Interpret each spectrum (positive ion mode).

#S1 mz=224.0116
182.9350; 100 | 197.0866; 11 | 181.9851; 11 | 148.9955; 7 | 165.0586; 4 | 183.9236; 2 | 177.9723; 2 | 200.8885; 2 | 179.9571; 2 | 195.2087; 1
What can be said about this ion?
Likely inorganic or metal-containing ion. This scan alone may not settle the call. (p = 0.78). Retention 21.5 min.

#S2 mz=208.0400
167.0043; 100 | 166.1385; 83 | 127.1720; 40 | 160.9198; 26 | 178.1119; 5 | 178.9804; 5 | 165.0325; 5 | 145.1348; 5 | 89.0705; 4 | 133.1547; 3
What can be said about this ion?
Likely inorganic or metal-containing ion. This scan alone may not settle the call. (p = 0.78). Retention 21.3 min.

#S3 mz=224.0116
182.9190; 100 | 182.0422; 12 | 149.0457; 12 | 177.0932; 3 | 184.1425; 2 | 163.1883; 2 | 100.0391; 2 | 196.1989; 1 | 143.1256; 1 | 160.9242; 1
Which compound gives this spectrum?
Likely inorganic or metal-containing ion. This scan alone may not settle the call. (p = 0.78). Retention 21.4 min.

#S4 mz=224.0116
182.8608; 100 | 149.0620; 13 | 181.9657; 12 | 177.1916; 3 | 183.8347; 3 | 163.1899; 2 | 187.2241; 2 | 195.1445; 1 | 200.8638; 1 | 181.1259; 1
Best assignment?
Likely inorganic or metal-containing ion. (p = 0.80). Retention 21.3 min.

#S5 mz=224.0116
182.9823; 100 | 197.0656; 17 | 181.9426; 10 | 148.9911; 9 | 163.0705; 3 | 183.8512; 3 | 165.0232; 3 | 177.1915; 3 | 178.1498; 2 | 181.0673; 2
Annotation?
Likely inorganic or metal-containing ion. This scan alone may not settle the call. (p = 0.78). Retention 21.5 min.

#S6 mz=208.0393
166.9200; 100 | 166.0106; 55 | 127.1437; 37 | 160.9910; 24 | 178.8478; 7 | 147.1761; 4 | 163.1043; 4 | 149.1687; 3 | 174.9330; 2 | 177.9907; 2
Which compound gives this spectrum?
Likely inorganic or metal-containing ion. This scan alone may not settle the call. (p = 0.75). Retention 21.3 min.

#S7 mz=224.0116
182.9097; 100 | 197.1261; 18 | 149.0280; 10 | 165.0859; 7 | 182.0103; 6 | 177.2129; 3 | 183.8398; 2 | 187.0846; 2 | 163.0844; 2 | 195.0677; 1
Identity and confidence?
Likely inorganic or metal-containing ion. This scan alone may not settle the call. (p = 0.78). Retention 21.5 min.

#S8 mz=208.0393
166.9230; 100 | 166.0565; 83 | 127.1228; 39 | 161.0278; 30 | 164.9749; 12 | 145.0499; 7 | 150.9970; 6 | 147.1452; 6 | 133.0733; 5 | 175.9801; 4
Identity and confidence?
Likely inorganic or metal-containing ion. This scan alone may not settle the call. (p = 0.74). Retention 21.5 min.

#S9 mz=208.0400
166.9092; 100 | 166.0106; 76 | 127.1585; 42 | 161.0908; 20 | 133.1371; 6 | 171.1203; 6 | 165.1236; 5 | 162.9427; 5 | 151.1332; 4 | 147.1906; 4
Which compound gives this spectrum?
Likely inorganic or metal-containing ion. This scan alone may not settle the call. (p = 0.78). Retention 21.7 min.

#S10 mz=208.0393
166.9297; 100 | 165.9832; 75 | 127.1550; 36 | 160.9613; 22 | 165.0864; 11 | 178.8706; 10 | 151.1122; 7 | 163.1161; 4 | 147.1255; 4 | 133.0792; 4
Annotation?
Likely inorganic or metal-containing ion. This scan alone may not settle the call. (p = 0.78). Retention 21.5 min.

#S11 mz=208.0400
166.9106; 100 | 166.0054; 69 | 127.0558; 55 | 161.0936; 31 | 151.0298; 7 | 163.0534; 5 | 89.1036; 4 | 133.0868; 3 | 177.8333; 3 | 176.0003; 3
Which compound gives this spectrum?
Likely inorganic or metal-containing ion. This scan alone may not settle the call. (p = 0.76). Retention 21.6 min.

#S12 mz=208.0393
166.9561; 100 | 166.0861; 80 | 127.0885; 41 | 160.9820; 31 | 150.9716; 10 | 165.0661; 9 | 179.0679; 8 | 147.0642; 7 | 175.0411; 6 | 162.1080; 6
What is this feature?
Likely inorganic or metal-containing ion. This scan alone may not settle the call. (p = 0.77). Retention 21.4 min.

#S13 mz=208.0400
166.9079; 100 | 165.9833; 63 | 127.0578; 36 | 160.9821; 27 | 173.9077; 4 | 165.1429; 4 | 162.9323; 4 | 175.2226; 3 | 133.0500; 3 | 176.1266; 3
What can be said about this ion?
Likely inorganic or metal-containing ion. This scan alone may not settle the call. (p = 0.78). Retention 21.6 min.

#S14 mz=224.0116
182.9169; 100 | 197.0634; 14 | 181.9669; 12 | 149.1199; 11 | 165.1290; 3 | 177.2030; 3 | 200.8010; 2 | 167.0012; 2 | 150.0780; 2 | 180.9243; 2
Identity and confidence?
Likely inorganic or metal-containing ion. This scan alone may not settle the call. (p = 0.78). Retention 21.6 min.

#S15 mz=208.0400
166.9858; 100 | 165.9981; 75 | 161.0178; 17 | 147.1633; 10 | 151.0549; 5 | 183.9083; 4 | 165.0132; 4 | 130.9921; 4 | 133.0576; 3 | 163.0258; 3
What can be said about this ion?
Likely inorganic or metal-containing ion. This scan alone may not settle the call. (p = 0.71). Retention 21.3 min.

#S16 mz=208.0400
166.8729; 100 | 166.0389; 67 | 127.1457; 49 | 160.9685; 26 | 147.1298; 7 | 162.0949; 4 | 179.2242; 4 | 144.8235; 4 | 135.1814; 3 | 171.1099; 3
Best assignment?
Likely inorganic or metal-containing ion. This scan alone may not settle the call. (p = 0.76). Retention 21.3 min.

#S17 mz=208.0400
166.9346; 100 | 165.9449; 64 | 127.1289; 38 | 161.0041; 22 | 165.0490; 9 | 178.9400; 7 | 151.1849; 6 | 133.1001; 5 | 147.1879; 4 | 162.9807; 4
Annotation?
Likely inorganic or metal-containing ion. (p = 0.80). Retention 21.5 min.

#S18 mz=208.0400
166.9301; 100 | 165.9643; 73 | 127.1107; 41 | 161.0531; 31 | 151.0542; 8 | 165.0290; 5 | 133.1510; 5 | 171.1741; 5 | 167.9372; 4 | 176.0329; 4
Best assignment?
Likely inorganic or metal-containing ion. This scan alone may not settle the call. (p = 0.64). Retention 21.4 min.

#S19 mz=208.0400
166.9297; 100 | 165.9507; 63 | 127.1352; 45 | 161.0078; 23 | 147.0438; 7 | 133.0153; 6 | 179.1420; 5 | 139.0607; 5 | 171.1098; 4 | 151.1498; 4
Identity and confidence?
Likely inorganic or metal-containing ion. (p = 0.80). Retention 21.5 min.

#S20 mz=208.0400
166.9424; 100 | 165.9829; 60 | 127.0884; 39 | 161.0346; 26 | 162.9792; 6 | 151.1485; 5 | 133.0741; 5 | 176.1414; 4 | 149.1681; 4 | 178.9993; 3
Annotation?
Likely inorganic or metal-containing ion. This scan alone may not settle the call. (p = 0.64). Retention 21.4 min.

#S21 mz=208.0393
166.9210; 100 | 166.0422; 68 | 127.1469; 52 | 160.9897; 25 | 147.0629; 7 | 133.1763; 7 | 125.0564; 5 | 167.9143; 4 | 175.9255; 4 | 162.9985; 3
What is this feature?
Likely inorganic or metal-containing ion. This scan alone may not settle the call. (p = 0.77). Retention 21.5 min.

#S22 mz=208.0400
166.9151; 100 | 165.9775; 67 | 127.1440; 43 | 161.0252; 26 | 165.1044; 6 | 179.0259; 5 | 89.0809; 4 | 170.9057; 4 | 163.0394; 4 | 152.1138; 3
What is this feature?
Likely inorganic or metal-containing ion. This scan alone may not settle the call. (p = 0.78). Retention 21.5 min.

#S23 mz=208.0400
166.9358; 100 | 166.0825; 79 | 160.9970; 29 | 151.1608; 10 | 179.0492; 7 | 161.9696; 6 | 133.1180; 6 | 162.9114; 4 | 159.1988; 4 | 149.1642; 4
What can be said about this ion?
Likely inorganic or metal-containing ion. This scan alone may not settle the call. (p = 0.78). Retention 21.3 min.

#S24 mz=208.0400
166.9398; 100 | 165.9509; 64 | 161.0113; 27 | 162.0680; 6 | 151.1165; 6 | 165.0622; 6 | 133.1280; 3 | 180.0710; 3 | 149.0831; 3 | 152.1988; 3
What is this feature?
Likely inorganic or metal-containing ion. This scan alone may not settle the call. (p = 0.78). Retention 21.4 min.

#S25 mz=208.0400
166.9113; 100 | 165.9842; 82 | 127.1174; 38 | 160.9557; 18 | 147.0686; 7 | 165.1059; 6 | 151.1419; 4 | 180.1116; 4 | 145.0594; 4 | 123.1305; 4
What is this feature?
Likely inorganic or metal-containing ion. This scan alone may not settle the call. (p = 0.78). Retention 21.4 min.

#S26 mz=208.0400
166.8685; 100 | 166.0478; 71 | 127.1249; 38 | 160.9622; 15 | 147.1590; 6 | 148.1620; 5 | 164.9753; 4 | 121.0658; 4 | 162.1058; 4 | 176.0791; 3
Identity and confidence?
Likely inorganic or metal-containing ion. This scan alone may not settle the call. (p = 0.78). Retention 21.6 min.

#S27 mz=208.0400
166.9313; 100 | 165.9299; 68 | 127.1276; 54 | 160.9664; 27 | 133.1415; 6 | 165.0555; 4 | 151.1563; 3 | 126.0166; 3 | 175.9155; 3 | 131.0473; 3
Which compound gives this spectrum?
Likely inorganic or metal-containing ion. This scan alone may not settle the call. (p = 0.78). Retention 21.6 min.

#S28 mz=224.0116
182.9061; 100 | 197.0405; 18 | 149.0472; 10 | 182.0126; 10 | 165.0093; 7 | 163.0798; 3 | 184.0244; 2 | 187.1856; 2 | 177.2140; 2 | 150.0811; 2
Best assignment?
Likely inorganic or metal-containing ion. This scan alone may not settle the call. (p = 0.78). Retention 21.6 min.

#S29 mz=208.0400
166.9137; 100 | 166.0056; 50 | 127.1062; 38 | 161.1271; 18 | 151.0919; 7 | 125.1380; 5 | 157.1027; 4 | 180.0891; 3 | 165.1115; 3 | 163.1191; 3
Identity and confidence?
Likely inorganic or metal-containing ion. This scan alone may not settle the call. (p = 0.75). Retention 21.6 min.

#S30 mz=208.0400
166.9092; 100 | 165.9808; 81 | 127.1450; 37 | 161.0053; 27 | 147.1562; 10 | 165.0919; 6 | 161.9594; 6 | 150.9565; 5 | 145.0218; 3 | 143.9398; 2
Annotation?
Likely inorganic or metal-containing ion. This scan alone may not settle the call. (p = 0.78). Retention 21.7 min.

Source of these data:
Organism or sample type: Thalassiosira pseudonana
Mass spectrometer: Thermo Scientific LTQ FT Ultra
Study design: The study characterizes dissolved organic matter produced by the diatom Thalassiosira pseudonana using untargeted metabolomics. It profiles both intracellular (endo) and extracellular (exo) metabolites.
Extract: 90:10 water:acetonitrile
Method: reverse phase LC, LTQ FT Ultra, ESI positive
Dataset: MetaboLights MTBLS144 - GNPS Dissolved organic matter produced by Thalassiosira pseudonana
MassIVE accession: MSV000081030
